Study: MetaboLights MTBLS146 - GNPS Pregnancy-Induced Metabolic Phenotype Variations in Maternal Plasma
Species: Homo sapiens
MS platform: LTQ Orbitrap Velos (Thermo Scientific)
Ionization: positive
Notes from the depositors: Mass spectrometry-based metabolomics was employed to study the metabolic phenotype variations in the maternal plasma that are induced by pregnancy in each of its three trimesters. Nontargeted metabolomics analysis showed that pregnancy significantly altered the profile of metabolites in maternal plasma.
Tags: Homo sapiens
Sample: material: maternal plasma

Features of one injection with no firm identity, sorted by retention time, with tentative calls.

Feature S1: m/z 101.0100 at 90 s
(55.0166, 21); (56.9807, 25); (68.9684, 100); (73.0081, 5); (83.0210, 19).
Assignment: Reads as inorganic or metal-containing ion. This scan alone may not settle the call.

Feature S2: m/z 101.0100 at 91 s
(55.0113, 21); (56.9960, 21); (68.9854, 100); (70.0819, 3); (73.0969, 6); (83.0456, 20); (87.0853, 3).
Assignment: Reads as inorganic or metal-containing ion. This scan alone may not settle the call.

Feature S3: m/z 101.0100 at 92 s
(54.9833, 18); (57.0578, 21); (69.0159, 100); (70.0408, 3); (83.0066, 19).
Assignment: Reads as inorganic or metal-containing ion. This scan alone may not settle the call.

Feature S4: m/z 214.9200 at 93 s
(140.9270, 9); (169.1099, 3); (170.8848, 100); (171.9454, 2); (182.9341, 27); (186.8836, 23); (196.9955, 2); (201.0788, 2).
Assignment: Reads as inorganic or metal-containing ion.

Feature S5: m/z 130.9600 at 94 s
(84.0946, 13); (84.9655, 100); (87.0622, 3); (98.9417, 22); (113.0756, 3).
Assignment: Reads as inorganic or metal-containing ion.

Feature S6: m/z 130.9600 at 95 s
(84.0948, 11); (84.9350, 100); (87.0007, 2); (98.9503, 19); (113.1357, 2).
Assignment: Reads as inorganic or metal-containing ion.

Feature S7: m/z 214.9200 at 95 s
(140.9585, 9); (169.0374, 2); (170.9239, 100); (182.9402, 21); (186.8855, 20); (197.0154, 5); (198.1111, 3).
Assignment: Reads as inorganic or metal-containing ion. This scan alone may not settle the call.

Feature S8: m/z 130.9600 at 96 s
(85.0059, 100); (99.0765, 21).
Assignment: Reads as inorganic or metal-containing ion. This scan alone may not settle the call.

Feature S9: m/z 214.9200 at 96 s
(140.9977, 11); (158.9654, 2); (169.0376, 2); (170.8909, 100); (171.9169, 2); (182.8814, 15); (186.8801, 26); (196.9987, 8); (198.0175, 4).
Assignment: Reads as inorganic or metal-containing ion.

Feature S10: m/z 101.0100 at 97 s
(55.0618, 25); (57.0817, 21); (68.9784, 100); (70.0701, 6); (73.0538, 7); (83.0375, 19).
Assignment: Reads as inorganic or metal-containing ion. This scan alone may not settle the call.

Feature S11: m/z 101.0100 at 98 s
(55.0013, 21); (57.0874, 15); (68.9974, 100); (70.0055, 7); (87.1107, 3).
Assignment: Reads as inorganic or metal-containing ion. This scan alone may not settle the call.

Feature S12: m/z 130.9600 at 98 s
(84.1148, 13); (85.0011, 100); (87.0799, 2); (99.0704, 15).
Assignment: Reads as inorganic or metal-containing ion. This scan alone may not settle the call.

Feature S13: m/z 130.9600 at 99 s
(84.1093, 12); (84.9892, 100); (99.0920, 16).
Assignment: Reads as inorganic or metal-containing ion. This scan alone may not settle the call.

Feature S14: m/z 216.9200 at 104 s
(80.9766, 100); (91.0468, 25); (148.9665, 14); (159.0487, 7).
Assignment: Reads as inorganic or metal-containing ion. This scan alone may not settle the call.

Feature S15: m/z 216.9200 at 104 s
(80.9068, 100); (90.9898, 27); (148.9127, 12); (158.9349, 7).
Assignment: Reads as inorganic or metal-containing ion.

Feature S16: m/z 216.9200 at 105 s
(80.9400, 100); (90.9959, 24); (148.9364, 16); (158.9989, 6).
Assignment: Reads as inorganic or metal-containing ion.

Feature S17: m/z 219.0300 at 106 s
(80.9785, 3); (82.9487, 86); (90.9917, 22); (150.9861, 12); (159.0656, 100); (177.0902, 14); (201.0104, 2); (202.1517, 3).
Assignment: Reads as inorganic or metal-containing ion. This scan alone may not settle the call.

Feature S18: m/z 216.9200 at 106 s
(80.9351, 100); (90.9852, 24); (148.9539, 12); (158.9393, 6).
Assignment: Reads as inorganic or metal-containing ion.

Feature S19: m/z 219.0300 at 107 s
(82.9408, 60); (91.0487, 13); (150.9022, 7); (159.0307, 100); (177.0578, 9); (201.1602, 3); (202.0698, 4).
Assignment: Reads as inorganic or metal-containing ion. This scan alone may not settle the call.
